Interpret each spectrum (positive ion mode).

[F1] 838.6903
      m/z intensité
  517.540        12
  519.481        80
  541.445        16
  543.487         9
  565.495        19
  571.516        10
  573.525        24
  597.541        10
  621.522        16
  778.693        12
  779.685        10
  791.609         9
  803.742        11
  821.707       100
Tentative composition C53H92NO6+. tR 25.6 min.

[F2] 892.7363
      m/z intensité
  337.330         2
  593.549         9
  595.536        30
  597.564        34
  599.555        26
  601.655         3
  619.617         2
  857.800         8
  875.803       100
Tentative composition C57H98NO6+. Some main peaks are unassigned, so the spectrum may be mixed. tR 26.2 min.

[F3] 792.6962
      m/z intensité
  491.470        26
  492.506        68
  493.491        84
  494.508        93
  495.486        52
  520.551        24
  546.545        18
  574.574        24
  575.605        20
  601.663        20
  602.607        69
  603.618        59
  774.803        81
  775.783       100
Tentative composition C49H92NO6+. What was isolated is the M+2 isotope of that ion. tR 26.2 min.

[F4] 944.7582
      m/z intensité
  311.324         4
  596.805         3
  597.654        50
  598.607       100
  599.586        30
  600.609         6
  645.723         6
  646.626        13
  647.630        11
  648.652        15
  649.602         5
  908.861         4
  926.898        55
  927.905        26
Tentative composition C61H100NO6+. What was isolated is the M+2 isotope of that ion. tR 26.1 min.

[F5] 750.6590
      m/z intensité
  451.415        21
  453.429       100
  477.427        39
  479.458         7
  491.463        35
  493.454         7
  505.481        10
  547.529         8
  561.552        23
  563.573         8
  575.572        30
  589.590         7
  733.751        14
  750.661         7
Tentative composition C46H88NO6+. A better scan would help confirm this. tR 25.8 min.

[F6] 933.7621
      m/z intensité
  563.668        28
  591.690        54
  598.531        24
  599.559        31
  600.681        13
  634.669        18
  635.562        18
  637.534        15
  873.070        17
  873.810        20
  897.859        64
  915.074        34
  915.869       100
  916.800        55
Tentative composition C59H101N2O6+. This ion alone may not settle the call. tR 26.1 min.

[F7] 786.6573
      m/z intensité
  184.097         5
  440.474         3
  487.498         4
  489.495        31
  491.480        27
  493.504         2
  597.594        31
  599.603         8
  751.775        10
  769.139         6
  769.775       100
Composition C49H88NO6+; not identified further. A better scan would help confirm this. Some main peaks are unassigned, so the spectrum may be mixed. tR 25.1 min.

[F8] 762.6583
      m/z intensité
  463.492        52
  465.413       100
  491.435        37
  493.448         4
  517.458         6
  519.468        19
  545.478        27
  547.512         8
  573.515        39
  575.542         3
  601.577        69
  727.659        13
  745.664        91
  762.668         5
Tentative composition C47H88NO6+. A better scan would help confirm this. tR 25.5 min.

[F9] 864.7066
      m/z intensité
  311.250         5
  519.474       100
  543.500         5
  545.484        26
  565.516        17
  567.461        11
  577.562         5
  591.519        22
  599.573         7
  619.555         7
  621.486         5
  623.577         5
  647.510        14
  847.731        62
Tentative composition C55H94NO6+. tR 25.8 min.

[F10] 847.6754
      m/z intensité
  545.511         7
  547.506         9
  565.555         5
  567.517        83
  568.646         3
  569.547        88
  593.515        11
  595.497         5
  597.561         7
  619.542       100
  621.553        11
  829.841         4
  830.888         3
Likely formula C53H92O6 ([M+Na]+, ion C53H92NaO6+). Class: Glycerolipids. A better scan would help confirm this. Estimated probability 0.91. tR 26.4 min.
Peak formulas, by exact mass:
545.511: C33H69O5+
565.555: C37H73O3+
569.547: C36H73O4+
593.515: C37H69O5+
597.561: C41H73O2+

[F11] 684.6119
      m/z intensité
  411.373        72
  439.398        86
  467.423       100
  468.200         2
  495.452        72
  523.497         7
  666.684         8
Composition C41H82NO6+; not identified further. tR 25.3 min.

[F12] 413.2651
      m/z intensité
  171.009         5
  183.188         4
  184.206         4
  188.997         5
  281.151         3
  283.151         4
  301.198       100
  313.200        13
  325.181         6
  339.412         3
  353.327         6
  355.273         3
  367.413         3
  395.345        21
Tentative composition C24H38NaO4+. A better scan would help confirm this. tR 25.3 min.

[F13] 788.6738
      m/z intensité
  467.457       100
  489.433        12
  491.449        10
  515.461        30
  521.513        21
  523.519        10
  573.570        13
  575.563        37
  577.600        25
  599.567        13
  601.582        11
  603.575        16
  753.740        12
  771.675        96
Tentative composition C49H90NO6+. tR 26.0 min.

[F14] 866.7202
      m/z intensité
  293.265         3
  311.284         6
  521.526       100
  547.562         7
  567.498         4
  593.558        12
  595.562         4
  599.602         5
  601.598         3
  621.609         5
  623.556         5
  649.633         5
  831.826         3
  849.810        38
Tentative composition C55H96NO6+. tR 26.4 min.
Peak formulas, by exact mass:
521.526: C35H69O2+
567.498: C35H67O5+

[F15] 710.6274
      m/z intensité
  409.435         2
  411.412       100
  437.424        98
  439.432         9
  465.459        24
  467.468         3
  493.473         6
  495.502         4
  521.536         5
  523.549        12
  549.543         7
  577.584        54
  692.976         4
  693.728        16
Composition C43H84NO6+; not identified further. A better scan would help confirm this. tR 25.5 min.

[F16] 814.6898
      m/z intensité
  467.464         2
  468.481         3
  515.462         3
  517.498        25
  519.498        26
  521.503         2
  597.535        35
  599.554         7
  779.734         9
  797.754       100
Composition C51H92NO6+; not identified further. A better scan would help confirm this. Some main peaks are unassigned, so the spectrum may be mixed. tR 25.7 min.

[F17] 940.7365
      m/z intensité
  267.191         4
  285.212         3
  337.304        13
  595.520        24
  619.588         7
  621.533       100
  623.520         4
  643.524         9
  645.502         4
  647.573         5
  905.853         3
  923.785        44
Tentative composition C61H98NO6+. Class: Glycerolipids. Estimated probability 0.89. tR 25.7 min.
Peak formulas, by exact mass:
595.520: C44H67+
621.533: C38H71NO5+•
623.520: C45H67O+
647.573: C45H75O2+

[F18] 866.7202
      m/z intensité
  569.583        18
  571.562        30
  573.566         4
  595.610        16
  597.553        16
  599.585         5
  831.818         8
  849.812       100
Tentative composition C55H96NO6+. Some main peaks are unassigned, so the spectrum may be mixed. tR 25.9 min.

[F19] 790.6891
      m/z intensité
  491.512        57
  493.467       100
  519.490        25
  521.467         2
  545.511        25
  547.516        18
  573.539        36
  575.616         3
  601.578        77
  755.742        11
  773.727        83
Composition C49H92NO6+; not identified further. A better scan would help confirm this. tR 26.1 min.

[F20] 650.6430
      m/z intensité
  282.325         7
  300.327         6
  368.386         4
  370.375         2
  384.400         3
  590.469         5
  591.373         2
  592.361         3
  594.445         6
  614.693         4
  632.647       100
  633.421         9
Tentative composition C42H84NO3+. A better scan would help confirm this. tR 25.2 min.

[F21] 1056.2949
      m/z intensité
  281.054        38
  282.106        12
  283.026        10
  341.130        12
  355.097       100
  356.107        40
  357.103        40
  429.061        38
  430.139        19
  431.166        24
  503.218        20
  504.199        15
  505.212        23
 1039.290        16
Reads as siloxane background ion. A better scan would help confirm this. Estimated probability 0.93. tR 25.2 min.

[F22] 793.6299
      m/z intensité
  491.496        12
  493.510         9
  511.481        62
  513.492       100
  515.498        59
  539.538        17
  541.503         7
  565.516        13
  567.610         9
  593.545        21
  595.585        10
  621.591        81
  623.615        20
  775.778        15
Composition C49H86NaO6+; not identified further. A better scan would help confirm this. tR 25.7 min.

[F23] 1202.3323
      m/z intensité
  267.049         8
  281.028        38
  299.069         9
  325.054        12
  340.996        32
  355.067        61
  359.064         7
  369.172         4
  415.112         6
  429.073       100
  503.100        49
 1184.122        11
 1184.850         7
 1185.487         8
Reads as siloxane background ion. A better scan would help confirm this. Estimated probability 0.93. tR 25.9 min.

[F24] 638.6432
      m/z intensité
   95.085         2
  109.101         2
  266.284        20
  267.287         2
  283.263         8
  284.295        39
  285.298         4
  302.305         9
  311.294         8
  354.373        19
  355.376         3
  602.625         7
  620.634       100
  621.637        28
Likely the lipid Cer 41:0;O2 (C41H83NO3, [M+H]+). Estimated probability 0.80. tR 25.2 min.
Peak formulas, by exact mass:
266.284: C18H36N+
283.263: C18H35O2+
284.295: C18H38NO+
302.305: C18H40NO2+
311.294: C20H39O2+
354.373: C23H48NO+
602.625: C41H80NO+
620.634: C41H82NO2+

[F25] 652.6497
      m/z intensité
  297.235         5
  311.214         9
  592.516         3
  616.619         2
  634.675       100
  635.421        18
Tentative composition C42H84NO3+. What was isolated is the M+2 isotope of that ion. tR 25.4 min.

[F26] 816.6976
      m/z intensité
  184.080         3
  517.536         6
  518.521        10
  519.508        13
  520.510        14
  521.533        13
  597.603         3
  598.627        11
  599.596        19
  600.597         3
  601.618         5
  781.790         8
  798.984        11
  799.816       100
Tentative composition C51H92NO6+. What was isolated is the M+2 isotope of that ion. tR 25.8 min.

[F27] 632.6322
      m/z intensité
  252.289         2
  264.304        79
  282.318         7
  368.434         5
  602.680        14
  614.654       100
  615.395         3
Composition C42H82NO2+; not identified further. This ion alone may not settle the call. Some main peaks are unassigned, so the spectrum may be mixed. tR 25.5 min.

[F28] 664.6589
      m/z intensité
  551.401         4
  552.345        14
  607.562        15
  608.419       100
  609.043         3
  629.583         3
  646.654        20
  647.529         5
Tentative composition C43H86NO3+. A better scan would help confirm this. Some main peaks are unassigned, so the spectrum may be mixed. tR 25.6 min.

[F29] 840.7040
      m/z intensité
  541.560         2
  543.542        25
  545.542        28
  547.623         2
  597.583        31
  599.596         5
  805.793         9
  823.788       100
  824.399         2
Tentative composition C53H94NO6+. Some main peaks are unassigned, so the spectrum may be mixed. tR 25.8 min.

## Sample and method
Organism or sample type: Homo sapiens
MS platform: LTQ Velos ETD
Material: blood plasma
Clinical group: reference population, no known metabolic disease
Method: LC-MS/MS lipidomics positive mode
Data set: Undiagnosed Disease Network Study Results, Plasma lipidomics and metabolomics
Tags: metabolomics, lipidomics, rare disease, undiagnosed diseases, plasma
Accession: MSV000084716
